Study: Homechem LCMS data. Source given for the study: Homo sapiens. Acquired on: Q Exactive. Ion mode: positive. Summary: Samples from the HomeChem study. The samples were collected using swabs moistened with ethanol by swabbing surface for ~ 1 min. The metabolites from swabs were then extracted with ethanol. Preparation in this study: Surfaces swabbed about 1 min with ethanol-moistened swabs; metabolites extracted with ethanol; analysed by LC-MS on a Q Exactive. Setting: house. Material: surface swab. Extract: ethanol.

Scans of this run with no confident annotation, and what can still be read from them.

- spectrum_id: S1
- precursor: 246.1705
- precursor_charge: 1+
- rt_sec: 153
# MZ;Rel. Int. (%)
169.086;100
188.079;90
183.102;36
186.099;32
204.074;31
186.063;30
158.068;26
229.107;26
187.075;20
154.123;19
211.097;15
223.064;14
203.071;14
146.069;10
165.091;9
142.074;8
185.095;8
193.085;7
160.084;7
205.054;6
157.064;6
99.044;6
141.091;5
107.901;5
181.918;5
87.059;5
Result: C12H24NO4+; most likely C12H20O4 as [M+NH4]+. No structure assigned. Some main peaks are unassigned, so the spectrum may be mixed.

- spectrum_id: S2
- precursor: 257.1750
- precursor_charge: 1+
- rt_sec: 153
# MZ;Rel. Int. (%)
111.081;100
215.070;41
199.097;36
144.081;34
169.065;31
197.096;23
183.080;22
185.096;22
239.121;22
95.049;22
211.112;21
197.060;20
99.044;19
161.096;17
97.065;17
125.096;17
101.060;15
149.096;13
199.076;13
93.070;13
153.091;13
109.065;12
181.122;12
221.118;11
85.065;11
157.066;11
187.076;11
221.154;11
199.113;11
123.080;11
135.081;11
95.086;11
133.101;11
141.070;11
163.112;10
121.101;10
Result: The ion is C14H25O4+. A better scan would help confirm this.
Peak formulas, by exact mass: 85.065: C5H9O+ | 93.070: C7H9+ | 95.049: C6H7O+ | 95.086: C7H11+ | 97.065: C6H9O+ | 99.044: C5H7O2+ | 101.060: C5H9O2+ | 109.065: C7H9O+ | 111.081: C7H11O+ | 133.101: C10H13+ | 141.070: C11H9+ | 153.091: C9H13O2+ | 161.096: C11H13O+ loss of C3H12O3 | 163.112: C11H15O+ loss of C3H10O3 | 181.122: C11H17O2+ loss of C3H8O2 | 199.097: C10H15O4+ loss of C4H10 | 221.154: C14H21O2+ loss of 2 H2O

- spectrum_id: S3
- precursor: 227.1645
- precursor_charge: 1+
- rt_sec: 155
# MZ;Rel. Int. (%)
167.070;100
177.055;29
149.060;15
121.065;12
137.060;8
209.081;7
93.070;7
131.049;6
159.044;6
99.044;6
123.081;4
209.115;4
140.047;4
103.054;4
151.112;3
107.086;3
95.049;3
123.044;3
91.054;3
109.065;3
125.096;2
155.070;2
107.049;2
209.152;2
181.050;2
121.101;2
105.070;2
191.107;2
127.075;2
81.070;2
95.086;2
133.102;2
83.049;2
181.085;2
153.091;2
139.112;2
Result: The ion is C13H23O3+. A better scan would help confirm this. Some main peaks are unassigned, so the spectrum may be mixed.
